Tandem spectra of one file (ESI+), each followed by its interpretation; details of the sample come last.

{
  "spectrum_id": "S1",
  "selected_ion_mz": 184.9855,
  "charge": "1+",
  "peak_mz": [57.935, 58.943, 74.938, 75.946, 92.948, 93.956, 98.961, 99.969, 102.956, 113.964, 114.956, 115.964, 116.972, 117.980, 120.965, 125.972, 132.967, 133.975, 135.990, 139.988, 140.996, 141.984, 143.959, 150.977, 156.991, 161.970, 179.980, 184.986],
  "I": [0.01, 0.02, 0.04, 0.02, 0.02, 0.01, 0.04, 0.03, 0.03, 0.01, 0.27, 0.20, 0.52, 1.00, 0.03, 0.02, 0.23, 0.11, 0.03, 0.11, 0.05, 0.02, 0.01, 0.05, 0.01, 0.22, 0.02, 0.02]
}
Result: Reads as inorganic or metal-containing ion. Estimated probability 0.80. Retention time: 504 s.

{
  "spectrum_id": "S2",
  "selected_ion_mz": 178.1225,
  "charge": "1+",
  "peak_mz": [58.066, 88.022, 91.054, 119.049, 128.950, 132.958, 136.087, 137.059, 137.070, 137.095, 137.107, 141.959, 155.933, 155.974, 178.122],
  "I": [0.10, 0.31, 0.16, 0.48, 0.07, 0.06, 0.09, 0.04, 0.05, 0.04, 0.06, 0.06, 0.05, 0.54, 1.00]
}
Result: The ion is C11H16NO+. Retention time: 514 s.

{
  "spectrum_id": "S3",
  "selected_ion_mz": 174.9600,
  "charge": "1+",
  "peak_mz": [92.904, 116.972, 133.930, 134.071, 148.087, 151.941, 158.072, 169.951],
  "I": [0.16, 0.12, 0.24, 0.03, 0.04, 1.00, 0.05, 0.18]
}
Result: Reads as inorganic or metal-containing ion. A better scan would help confirm this. Estimated probability 0.78. Retention time: 502 s.

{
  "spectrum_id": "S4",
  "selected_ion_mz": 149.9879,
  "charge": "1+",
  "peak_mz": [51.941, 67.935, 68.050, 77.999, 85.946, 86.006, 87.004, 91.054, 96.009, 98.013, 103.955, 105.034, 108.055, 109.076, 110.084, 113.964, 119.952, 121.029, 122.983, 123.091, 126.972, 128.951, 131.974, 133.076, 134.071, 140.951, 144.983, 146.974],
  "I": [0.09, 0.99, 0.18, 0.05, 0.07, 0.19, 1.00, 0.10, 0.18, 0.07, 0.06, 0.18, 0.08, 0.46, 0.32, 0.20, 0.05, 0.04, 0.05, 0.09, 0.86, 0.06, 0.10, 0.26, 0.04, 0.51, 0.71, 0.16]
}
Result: Formula: undetermined. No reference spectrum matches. Retention time: 511 s.

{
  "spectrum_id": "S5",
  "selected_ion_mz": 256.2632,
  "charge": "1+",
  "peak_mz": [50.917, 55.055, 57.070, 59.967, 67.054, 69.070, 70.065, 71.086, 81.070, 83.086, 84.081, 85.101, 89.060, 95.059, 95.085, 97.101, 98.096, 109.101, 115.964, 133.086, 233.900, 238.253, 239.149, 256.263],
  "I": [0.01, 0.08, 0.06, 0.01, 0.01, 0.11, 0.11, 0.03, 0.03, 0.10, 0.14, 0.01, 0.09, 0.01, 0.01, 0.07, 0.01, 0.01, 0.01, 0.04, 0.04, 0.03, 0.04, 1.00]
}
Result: Likely formula C16H33NO ([M+H]+, ion C16H34NO+). Estimated probability 0.70. Retention time: 499 s.
Assigned peaks: 256.263: C16H34NO+ (precursor); 238.253: C16H32N+ loss of H2O; 109.101: C8H13+ loss of C8H21NO; 98.096: C6H12N+ loss of C10H22O; 97.101: C7H13+ loss of C9H21NO; 95.085: C7H11+ loss of C9H23NO; 85.101: C6H13+ loss of C10H21NO; 84.081: C5H10N+ loss of C11H24O; 83.086: C6H11+ loss of C10H23NO; 81.070: C6H9+ loss of C10H25NO; 71.086: C5H11+ loss of C11H23NO; 70.065: C4H8N+ loss of C12H26O; 69.070: C5H9+ loss of C11H25NO; 67.054: C5H7+ loss of C11H27NO; 57.070: C4H9+ loss of C12H25NO; 55.055: C4H7+

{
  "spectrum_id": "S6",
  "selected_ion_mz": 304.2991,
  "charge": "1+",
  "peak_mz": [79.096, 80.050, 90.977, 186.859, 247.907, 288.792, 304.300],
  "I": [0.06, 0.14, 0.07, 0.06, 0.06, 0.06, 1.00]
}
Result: The ion is C21H38N+. Retention time: 512 s.

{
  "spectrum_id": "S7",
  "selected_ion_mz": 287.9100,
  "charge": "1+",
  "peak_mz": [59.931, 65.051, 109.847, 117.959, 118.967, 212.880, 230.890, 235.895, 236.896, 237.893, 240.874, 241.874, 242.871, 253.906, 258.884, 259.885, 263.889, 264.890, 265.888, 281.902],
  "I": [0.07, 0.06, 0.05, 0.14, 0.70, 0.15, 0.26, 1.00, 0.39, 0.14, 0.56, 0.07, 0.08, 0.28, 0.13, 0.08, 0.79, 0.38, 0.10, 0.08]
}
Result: Reads as inorganic or metal-containing ion. Estimated probability 0.80. Retention time: 510 s.

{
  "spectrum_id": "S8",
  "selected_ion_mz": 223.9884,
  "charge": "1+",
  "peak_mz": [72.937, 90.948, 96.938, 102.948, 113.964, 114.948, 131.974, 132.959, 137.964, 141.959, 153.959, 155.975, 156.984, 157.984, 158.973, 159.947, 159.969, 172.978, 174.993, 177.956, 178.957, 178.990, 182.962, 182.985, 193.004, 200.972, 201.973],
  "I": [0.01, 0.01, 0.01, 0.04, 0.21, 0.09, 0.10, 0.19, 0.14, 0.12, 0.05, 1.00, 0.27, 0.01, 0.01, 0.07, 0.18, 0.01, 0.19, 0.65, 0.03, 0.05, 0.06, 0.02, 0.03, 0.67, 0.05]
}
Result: Reads as inorganic or metal-containing ion. Estimated probability 0.80. Retention time: 513 s.

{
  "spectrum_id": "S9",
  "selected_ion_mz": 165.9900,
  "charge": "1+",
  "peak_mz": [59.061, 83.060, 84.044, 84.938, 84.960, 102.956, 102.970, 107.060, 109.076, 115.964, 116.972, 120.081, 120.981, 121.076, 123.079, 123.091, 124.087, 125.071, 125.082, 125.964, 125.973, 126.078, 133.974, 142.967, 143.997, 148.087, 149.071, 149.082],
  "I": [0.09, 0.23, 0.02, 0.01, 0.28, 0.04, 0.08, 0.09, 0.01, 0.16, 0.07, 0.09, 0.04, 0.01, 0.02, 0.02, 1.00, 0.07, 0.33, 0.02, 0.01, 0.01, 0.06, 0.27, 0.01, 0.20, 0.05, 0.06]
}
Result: Formula: undetermined. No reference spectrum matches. Retention time: 511 s.

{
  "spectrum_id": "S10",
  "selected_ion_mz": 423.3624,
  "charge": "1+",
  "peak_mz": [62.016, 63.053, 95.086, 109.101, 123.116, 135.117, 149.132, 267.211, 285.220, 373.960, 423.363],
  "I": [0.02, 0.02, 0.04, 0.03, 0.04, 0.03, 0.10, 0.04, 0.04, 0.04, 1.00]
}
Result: Ion formula probably C30H47O+. Estimated probability 0.73. Retention time: 514 s.
Structure candidates for C30H46O [M+H]+, most likely first: C=C=CC(=O)CCC(C)=CCCC(C)=CCCC=C(C)CCC=C(C)CCC=C(C)C 0.13; CC(C)=CCCC(C)=CCCC(C)=CCCC(C)=CCCC(C)=CCCc1ccco1 0.04; C#CC=CCCC(C)=CCCC(C)=CCCC=C(C)CCC=C(C)CCC1OC1(C)C 0.04; none of these 0.79
Assigned peaks: 423.363: C30H47O+ (precursor); 267.211: C20H27+ loss of C10H20O; 149.132: C11H17+; 135.117: C10H15+; 123.116: C9H15+; 109.101: C8H13+; 95.086: C7H11+

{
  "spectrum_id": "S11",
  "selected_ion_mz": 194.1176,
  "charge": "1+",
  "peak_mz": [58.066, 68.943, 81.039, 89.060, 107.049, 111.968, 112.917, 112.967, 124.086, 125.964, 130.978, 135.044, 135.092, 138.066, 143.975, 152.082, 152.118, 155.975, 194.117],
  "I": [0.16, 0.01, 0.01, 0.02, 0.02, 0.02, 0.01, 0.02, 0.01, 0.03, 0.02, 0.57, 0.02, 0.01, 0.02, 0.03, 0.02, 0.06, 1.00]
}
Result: The ion is C11H16NO2+. A better scan would help confirm this. Estimated probability 0.95. Retention time: 507 s.
Assigned peaks: 194.117: C11H16NO2+ (precursor); 135.044: C8H7O2+ loss of C3H9N; 58.066: C3H8N+ loss of C8H8O2

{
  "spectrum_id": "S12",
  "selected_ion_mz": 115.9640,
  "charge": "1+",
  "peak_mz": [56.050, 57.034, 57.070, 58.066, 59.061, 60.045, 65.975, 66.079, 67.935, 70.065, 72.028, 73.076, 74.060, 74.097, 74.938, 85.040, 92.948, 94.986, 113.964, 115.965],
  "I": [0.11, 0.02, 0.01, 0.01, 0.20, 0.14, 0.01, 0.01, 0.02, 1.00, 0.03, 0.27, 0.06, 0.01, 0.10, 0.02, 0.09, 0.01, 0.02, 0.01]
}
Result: Formula: undetermined. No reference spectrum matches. Retention time: 503 s.

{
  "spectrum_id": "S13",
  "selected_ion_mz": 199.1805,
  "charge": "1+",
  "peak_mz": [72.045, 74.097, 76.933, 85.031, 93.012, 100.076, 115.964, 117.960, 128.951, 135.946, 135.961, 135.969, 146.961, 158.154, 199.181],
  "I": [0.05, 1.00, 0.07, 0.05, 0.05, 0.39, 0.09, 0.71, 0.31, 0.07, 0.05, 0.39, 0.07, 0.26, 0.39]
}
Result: Likely formula C11H22N2O ([M+H]+, ion C11H23N2O+). Likely class: Organic carbonic acids and derivatives. A better scan would help confirm this. Estimated probability 0.89. Retention time: 507 s.
Structure candidates for C11H22N2O [M+H]+, most likely first: 3-cyclohexyl-1,1-diethylurea, CCN(CC)C(=O)NC1CCCCC1 0.31; none of these 0.69
Assigned peaks: 199.181: C11H23N2O+ (precursor); 158.154: C9H20NO+ loss of C2H3N; 100.076: C5H10NO+ loss of C6H13N; 74.097: C4H12N+ loss of C7H11NO; 72.045: C3H6NO+ loss of C8H17N

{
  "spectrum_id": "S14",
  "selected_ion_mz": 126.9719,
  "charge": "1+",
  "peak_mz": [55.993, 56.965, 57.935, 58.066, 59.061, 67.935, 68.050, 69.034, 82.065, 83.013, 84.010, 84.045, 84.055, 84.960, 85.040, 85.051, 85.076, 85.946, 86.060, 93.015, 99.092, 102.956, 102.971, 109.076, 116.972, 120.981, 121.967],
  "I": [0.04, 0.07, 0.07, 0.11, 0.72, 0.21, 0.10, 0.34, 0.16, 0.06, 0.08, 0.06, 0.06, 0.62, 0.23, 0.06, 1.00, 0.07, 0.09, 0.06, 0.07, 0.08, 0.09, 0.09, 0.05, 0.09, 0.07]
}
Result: Formula: undetermined. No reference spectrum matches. Retention time: 497 s.

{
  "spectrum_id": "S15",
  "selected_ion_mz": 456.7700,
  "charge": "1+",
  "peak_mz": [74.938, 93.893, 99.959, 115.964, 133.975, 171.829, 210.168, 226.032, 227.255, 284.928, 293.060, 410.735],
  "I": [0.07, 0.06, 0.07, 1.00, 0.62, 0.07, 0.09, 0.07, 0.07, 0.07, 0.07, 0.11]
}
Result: Reads as inorganic or metal-containing ion. A better scan would help confirm this. Estimated probability 0.78. Retention time: 506 s.

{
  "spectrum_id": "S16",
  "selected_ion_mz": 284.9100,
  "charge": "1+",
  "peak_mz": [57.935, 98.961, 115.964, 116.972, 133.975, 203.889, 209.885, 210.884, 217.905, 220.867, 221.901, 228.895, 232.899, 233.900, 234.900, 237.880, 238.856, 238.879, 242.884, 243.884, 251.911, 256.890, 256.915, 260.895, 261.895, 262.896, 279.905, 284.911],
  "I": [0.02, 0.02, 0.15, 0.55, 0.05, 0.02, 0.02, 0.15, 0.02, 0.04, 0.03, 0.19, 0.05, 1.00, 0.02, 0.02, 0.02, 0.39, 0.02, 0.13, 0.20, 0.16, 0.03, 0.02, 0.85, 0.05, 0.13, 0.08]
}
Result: Reads as inorganic or metal-containing ion. Estimated probability 0.80. Retention time: 507 s.

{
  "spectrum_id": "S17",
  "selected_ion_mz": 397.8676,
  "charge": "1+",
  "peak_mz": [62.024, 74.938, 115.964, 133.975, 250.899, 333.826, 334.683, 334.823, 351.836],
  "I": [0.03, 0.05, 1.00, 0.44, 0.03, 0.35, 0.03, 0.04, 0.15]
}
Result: Reads as inorganic or metal-containing ion. Estimated probability 0.80. Retention time: 502 s.

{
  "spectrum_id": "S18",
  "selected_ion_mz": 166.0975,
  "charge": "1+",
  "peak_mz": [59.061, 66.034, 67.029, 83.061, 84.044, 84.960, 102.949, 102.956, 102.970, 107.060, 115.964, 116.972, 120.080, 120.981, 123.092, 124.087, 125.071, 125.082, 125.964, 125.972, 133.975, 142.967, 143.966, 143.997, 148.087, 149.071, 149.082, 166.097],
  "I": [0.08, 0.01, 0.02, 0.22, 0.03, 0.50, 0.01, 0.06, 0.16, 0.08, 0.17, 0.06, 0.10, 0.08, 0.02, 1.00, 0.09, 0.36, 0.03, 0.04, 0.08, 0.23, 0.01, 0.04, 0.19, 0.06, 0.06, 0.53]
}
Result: Ion formula probably C8H12N3O+. Retention time: 508 s.

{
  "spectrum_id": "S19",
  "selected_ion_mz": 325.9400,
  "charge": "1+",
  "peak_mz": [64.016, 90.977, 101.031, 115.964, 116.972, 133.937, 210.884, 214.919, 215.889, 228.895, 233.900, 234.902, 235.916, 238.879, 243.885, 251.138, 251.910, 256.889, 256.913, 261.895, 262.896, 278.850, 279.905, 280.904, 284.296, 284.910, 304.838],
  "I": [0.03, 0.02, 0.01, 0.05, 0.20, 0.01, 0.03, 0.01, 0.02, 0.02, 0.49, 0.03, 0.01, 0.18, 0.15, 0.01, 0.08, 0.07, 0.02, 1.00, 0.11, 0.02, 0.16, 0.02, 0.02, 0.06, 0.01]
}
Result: Reads as inorganic or metal-containing ion. Estimated probability 0.80. Retention time: 504 s.

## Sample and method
Source: Homo sapiens
Mass spectrometer: Q Exactive
Time: 19:00 h
Material: saliva
Extract: 80% methanol
Study: SEED - Saliva Dataset
